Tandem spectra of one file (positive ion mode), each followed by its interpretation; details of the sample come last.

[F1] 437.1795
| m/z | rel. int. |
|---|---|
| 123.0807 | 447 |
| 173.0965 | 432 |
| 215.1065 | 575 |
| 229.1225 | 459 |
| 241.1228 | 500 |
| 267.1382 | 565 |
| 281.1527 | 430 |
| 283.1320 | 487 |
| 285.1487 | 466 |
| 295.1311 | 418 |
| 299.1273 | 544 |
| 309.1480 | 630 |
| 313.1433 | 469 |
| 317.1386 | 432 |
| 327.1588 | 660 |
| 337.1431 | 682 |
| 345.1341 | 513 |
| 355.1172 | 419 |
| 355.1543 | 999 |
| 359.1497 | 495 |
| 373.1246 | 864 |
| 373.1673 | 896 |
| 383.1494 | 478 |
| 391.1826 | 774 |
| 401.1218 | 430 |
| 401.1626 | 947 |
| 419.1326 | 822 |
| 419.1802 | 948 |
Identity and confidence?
C22H29O9+; most likely C22H28O9 as [M+H]+. No structure assigned. It comes off at 4.8 min.

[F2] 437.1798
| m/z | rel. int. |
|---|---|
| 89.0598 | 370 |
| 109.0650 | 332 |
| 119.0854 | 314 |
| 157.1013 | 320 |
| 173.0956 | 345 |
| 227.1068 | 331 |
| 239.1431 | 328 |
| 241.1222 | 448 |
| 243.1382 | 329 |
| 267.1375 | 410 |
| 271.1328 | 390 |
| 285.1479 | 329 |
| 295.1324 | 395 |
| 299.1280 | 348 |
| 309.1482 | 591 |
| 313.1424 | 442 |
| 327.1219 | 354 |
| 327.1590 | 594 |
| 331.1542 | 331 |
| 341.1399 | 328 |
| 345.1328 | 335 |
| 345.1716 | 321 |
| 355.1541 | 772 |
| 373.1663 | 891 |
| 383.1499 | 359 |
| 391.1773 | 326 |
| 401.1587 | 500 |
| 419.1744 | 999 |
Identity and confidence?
C22H29O9+; most likely C22H28O9 as [M+H]+. No structure assigned. It comes off at 5.2 min.

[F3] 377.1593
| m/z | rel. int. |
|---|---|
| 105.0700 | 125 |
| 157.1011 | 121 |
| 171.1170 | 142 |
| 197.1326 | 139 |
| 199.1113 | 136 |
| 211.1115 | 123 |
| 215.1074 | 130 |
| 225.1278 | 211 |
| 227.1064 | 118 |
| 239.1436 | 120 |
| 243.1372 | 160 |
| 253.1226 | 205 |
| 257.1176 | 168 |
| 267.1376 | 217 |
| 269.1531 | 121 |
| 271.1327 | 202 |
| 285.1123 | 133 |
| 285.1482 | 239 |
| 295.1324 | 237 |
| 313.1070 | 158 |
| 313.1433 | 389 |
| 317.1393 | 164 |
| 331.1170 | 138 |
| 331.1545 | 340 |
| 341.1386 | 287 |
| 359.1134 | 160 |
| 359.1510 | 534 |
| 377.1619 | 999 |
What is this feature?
C20H25O7+; most likely C20H24O7 as [M+H]+. No structure assigned. It comes off at 4.8 min.
Ranked candidates for C20H24O7 [M+H]+: 0.07 Ailanthone, C=C1C(O)C2(O)OCC34C(CC5C(C)=CC(=O)C(O)C5(C)C23)OC(=O)CC14; 0.05 CC1C(=O)OC2CC34C5CC(C(C)(C)C)C36CC(=O)OC6OC4(C(=O)O5)C21; 0.05 Shinjudilactone, CC1=CC(=O)C(O)C2(C)C1CC1OC(=O)CC3C(C)C4(O)C(=O)OCC13C42; 0.83 none of these

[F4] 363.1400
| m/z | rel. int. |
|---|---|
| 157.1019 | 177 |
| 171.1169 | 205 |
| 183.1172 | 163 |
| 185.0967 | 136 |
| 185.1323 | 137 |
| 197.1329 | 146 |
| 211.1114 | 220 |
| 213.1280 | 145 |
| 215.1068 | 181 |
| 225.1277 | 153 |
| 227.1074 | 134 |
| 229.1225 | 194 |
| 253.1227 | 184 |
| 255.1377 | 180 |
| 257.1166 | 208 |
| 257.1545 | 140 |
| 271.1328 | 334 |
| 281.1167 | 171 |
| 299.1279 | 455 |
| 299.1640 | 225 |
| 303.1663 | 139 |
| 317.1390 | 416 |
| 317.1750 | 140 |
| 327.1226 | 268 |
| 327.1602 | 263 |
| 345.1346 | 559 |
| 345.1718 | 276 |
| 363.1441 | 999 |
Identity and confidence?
By mass alone: 171.1169 C13H15+, 157.1019 C12H13+. It comes off at 4.8 min.

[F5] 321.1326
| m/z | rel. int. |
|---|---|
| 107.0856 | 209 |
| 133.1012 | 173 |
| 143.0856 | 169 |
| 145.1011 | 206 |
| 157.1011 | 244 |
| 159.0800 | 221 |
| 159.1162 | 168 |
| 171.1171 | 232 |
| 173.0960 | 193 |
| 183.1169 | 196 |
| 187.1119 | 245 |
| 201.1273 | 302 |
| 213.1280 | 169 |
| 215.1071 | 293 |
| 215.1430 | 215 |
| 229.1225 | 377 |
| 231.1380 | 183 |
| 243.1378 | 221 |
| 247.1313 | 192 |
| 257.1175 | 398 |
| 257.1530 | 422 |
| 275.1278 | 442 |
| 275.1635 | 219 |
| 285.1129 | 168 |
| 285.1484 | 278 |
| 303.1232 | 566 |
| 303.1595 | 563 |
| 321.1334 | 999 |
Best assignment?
C17H21O6+; most likely C17H20O6 as [M+H]+. No structure assigned. It comes off at 5.1 min.

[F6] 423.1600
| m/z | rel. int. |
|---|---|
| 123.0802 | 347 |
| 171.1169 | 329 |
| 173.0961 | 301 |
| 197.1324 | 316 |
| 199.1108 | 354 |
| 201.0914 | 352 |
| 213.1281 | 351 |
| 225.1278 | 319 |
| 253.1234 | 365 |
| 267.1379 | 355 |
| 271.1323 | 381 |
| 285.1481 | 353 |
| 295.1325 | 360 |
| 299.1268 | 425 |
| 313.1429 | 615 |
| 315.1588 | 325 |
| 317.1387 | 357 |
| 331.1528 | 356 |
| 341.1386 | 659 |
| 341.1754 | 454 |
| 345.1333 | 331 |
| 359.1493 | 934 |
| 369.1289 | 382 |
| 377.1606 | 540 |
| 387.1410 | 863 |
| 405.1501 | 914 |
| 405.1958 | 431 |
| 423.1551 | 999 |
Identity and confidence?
Reads as calcium adduct ion (CaC16H33NO7S+). This scan alone may not settle the call. It comes off at 5.2 min.

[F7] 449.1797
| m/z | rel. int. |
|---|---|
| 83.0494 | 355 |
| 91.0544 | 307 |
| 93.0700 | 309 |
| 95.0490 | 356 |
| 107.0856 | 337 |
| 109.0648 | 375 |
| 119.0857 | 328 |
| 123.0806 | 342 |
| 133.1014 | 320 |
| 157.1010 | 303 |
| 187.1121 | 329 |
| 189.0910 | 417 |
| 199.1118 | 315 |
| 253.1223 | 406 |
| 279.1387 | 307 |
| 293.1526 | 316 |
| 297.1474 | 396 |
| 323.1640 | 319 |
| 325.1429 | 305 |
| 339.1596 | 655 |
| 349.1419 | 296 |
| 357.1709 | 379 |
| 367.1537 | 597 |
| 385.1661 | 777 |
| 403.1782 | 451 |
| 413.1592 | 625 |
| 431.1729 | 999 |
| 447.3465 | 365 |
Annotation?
Losses from the precursor: 2 H2O to 413.1592. By mass alone: 123.0806 C8H11O+, 109.0648 C7H9O+, 107.0856 C8H11+, 95.0490 C6H7O+, 83.0494 C5H7O+. It comes off at 5.2 min.

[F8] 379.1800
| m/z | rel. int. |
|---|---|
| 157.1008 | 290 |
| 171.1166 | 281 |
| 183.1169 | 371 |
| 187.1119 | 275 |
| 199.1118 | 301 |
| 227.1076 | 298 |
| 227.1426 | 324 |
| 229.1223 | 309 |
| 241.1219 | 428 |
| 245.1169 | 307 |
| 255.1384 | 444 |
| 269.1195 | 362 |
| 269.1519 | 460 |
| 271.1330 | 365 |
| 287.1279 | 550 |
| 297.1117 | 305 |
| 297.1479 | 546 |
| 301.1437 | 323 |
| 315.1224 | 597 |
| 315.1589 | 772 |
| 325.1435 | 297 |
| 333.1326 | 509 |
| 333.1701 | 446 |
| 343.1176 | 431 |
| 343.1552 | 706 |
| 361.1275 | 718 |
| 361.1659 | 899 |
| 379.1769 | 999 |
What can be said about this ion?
By mass alone: 171.1166 C13H15+, 157.1008 C12H13+. It comes off at 5.2 min.

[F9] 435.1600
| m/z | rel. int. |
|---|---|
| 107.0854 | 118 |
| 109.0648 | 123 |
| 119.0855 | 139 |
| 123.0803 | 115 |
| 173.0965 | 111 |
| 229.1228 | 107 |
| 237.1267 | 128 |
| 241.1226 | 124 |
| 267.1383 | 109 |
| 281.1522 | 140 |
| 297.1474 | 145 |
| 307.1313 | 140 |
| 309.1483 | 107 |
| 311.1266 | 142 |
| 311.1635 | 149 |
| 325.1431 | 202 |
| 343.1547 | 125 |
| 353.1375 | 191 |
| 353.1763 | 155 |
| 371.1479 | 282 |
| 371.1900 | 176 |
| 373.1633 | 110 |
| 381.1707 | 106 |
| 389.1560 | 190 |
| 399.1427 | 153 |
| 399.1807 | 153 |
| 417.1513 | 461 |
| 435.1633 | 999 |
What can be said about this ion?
Reads as calcium adduct ion (CaC17H33NO7S+). It comes off at 5.2 min.

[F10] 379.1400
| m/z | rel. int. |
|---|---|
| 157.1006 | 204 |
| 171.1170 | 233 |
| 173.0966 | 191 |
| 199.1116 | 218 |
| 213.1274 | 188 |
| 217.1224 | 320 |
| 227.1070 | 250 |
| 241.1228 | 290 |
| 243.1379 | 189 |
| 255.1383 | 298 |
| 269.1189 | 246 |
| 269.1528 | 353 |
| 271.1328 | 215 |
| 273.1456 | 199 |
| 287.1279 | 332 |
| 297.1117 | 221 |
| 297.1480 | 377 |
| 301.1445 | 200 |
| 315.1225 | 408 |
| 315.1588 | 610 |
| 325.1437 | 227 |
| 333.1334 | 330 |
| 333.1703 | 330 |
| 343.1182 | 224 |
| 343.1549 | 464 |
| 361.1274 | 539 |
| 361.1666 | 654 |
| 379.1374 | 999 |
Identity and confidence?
Ion formula C19H23O8+; adduct and structure open. It comes off at 5.1 min.

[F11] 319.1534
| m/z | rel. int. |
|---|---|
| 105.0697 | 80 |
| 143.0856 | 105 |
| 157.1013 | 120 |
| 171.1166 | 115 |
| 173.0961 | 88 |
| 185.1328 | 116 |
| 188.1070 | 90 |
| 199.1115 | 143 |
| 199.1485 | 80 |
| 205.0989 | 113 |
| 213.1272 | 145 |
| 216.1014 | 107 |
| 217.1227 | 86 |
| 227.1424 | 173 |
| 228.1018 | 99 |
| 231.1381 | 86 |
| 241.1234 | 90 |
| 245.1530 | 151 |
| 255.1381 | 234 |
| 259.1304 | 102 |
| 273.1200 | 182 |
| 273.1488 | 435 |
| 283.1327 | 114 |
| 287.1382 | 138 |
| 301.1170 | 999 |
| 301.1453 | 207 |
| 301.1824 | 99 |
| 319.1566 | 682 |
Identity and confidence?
Losses from the precursor: CH2O2 to 273.1488, CH2O2 + H2O to 255.1381, C2H2O3 to 245.1530, C6H10O5 to 157.1013. By mass alone: 171.1166 C13H15+, 157.1013 C12H13+, 143.0856 C11H11+, 105.0697 C8H9+. It comes off at 5.2 min.

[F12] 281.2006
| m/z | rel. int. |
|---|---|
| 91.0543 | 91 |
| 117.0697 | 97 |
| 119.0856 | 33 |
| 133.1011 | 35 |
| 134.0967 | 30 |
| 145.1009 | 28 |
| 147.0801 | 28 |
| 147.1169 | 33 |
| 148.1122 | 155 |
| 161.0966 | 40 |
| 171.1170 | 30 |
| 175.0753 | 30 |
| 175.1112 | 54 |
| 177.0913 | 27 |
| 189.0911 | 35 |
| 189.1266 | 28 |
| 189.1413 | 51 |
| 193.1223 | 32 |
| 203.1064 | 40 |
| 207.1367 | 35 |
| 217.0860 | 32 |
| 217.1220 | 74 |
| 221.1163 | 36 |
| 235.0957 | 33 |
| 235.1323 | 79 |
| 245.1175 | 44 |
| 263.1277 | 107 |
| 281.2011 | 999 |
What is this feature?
By mass alone: 148.1122 C10H14N+, 133.1011 C10H13+, 119.0856 C9H11+, 117.0697 C9H9+, 91.0543 C7H7+. Commonly read as 91.0543 (benzyl or tropylium), though other structures fit. It comes off at 5.0 min.

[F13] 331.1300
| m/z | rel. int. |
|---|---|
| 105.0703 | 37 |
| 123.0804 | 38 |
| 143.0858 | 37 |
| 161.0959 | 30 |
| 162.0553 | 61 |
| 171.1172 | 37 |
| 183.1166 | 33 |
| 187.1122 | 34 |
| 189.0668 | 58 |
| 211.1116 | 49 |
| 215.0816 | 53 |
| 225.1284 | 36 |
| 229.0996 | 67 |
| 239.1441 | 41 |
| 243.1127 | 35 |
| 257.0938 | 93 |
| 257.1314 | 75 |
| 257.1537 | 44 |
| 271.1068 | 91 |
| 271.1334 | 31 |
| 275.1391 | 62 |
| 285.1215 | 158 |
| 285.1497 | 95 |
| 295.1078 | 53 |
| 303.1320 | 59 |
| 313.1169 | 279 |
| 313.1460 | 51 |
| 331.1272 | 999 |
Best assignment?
Tentative composition C17H19N2O5+. This scan alone may not settle the call. It comes off at 5.0 min.

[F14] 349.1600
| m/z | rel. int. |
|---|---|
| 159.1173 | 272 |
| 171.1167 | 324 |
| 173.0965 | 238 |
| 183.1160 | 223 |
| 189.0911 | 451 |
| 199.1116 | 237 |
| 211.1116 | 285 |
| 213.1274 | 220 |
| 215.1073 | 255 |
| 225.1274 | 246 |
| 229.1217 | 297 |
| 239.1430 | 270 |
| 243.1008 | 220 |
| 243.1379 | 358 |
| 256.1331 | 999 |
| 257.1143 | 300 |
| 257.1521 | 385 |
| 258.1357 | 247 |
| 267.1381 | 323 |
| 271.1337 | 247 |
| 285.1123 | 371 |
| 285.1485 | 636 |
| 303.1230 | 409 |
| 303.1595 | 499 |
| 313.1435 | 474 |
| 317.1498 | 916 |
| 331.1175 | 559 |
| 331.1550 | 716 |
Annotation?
By mass alone: 171.1167 C13H15+, 159.1173 C12H15+. It comes off at 5.1 min.

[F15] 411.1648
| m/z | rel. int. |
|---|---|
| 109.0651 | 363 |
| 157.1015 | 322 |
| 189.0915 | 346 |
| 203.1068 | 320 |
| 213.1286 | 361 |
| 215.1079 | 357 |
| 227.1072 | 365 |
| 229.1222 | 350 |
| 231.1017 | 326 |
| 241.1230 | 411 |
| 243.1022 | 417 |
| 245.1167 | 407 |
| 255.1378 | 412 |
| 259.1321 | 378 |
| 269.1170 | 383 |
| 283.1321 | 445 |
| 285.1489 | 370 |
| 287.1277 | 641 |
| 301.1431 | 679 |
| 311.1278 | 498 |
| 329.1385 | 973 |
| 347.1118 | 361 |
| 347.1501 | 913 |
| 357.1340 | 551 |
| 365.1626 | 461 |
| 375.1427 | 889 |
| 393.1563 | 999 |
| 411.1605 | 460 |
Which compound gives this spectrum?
Ion formula C20H27O9+; adduct and structure open. It comes off at 4.9 min.

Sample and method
Source given for the study: environmental samples
Acquired on: Q Exactive
Method: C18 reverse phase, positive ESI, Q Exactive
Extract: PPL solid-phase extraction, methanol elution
Material: seawater dissolved organic matter
Title: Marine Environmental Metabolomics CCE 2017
